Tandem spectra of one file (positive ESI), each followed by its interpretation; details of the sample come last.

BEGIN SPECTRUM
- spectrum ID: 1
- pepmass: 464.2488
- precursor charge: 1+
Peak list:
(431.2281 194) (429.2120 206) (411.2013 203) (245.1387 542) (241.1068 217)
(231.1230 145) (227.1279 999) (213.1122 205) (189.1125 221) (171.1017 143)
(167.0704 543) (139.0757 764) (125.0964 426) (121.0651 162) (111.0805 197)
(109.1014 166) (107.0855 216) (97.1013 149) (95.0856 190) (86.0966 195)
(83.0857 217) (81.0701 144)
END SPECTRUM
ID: Ion formula probably C21H38NO10+. RT 3.6 min.
Annotated peaks: m/z 429.2120 C21H33O9+; m/z 411.2013 C21H31O8+; m/z 245.1387 C12H21O5+; m/z 241.1068 C12H17O5+; m/z 231.1230 C11H19O5+; m/z 227.1279 C12H19O4+; m/z 213.1122 C11H17O4+; m/z 189.1125 C9H17O4+; m/z 171.1017 C9H15O3+; m/z 167.0704 C9H11O3+; m/z 139.0757 C8H11O2+; m/z 125.0964 C8H13O+; m/z 121.0651 C8H9O+; m/z 111.0805 C7H11O+; m/z 109.1014 C8H13+; m/z 107.0855 C8H11+; m/z 97.1013 C7H13+; m/z 95.0856 C7H11+; m/z 83.0857 C6H11+; m/z 81.0701 C6H9+

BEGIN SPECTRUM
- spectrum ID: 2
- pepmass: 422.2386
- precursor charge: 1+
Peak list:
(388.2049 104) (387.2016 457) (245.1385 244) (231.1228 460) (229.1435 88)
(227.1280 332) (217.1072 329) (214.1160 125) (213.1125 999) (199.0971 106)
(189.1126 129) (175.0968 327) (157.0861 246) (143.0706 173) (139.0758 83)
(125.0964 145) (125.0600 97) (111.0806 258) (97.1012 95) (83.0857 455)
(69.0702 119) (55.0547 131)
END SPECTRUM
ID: Ion formula probably C19H36NO9+. RT 3.6 min.
Annotated peaks: m/z 387.2016 C19H31O8+; m/z 245.1385 C12H21O5+; m/z 231.1228 C11H19O5+; m/z 229.1435 C12H21O4+; m/z 227.1280 C12H19O4+; m/z 217.1072 C10H17O5+; m/z 213.1125 C11H17O4+; m/z 199.0971 C10H15O4+; m/z 189.1126 C9H17O4+; m/z 175.0968 C8H15O4+; m/z 157.0861 C8H13O3+; m/z 143.0706 C7H11O3+; m/z 139.0758 C8H11O2+; m/z 125.0964 C8H13O+; m/z 125.0600 C7H9O2+; m/z 111.0806 C7H11O+; m/z 97.1012 C7H13+; m/z 83.0857 C6H11+; m/z 69.0702 C5H9+; m/z 55.0547 C4H7+

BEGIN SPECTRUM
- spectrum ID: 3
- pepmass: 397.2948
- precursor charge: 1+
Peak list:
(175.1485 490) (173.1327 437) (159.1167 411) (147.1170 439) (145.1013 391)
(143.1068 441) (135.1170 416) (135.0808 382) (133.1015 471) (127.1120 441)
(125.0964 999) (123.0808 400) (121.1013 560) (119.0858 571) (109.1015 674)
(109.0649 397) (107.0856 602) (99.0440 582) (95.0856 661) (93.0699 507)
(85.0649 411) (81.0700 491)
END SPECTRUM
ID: C23H41O5+; most likely C23H40O5 as [M+H]+. No structure assigned. A better scan would help confirm this. RT 3.6 min.
Annotated peaks: m/z 175.1485 C13H19+; m/z 173.1327 C13H17+; m/z 159.1167 C12H15+; m/z 147.1170 C11H15+; m/z 145.1013 C11H13+; m/z 143.1068 C8H15O2+; m/z 135.1170 C10H15+; m/z 135.0808 C9H11O+; m/z 133.1015 C10H13+; m/z 127.1120 C8H15O+; m/z 125.0964 C8H13O+; m/z 123.0808 C8H11O+; m/z 121.1013 C9H13+; m/z 119.0858 C9H11+; m/z 109.1015 C8H13+; m/z 109.0649 C7H9O+; m/z 107.0856 C8H11+; m/z 99.0440 C5H7O2+; m/z 95.0856 C7H11+; m/z 93.0699 C7H9+; m/z 85.0649 C5H9O+; m/z 81.0700 C6H9+

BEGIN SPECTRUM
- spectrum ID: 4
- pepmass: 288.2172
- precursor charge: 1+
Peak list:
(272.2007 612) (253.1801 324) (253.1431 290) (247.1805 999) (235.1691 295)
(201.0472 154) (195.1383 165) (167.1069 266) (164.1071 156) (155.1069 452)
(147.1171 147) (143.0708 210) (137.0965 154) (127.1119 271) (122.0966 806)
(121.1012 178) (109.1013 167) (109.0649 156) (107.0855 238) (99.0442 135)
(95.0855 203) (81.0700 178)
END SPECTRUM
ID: Ion formula C15H30NO4+; adduct and structure open. RT 3.6 min.
Annotated peaks: m/z 253.1801 C15H25O3+; m/z 235.1691 C15H23O2+; m/z 195.1383 C12H19O2+; m/z 155.1069 C9H15O2+; m/z 147.1171 C11H15+; m/z 143.0708 C7H11O3+; m/z 137.0965 C9H13O+; m/z 127.1119 C8H15O+; m/z 121.1012 C9H13+; m/z 109.1013 C8H13+; m/z 109.0649 C7H9O+; m/z 107.0855 C8H11+; m/z 99.0442 C5H7O2+; m/z 95.0855 C7H11+; m/z 81.0700 C6H9+

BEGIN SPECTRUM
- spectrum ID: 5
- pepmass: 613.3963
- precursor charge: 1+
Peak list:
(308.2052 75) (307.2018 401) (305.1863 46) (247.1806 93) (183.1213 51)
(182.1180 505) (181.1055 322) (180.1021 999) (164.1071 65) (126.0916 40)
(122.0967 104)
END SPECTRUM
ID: Fragments with one fitting formula: 164.1071 C10H14NO+, 122.0967 C8H12N+. Formula candidates: C34H53N4O6+ (96% of fragment height). RT 3.7 min.

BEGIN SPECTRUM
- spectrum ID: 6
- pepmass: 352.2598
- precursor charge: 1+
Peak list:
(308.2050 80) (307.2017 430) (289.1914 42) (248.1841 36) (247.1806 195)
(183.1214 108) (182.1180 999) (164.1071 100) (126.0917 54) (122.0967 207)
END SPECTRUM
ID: Ion formula probably C19H34N3O3+. RT 3.7 min.
Annotated peaks: m/z 307.2017 C17H27N2O3+; m/z 289.1914 C17H25N2O2+; m/z 247.1806 C15H23N2O+; m/z 182.1180 C10H16NO2+; m/z 164.1071 C10H14NO+; m/z 126.0917 C7H12NO+; m/z 122.0967 C8H12N+

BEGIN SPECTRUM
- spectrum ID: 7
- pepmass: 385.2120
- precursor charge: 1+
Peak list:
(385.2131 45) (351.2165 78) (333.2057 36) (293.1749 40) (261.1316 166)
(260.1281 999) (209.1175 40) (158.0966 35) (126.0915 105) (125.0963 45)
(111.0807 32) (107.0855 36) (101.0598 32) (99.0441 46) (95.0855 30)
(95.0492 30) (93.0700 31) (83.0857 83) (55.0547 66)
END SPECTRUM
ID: Ion formula probably C22H29N2O4+. The call may need more than this one scan. RT 3.7 min.
Annotated peaks: m/z 385.2131 precursor; m/z 293.1749 C17H25O4+; m/z 260.1281 C15H18NO3+; m/z 126.0915 C7H12NO+; m/z 125.0963 C8H13O+; m/z 99.0441 C5H7O2+; m/z 83.0857 C6H11+; m/z 55.0547 C4H7+

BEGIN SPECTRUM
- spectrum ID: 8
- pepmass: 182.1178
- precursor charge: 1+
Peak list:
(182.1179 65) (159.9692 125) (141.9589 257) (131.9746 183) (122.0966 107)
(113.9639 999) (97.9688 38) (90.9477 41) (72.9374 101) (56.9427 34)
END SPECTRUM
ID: Ion formula probably C10H16NO2+. The call may need more than this one scan. Some main peaks are unassigned, so the spectrum may be mixed. RT 3.7 min.

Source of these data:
Organism or sample type: Homo sapiens
Acquired on: Q Exactive
Study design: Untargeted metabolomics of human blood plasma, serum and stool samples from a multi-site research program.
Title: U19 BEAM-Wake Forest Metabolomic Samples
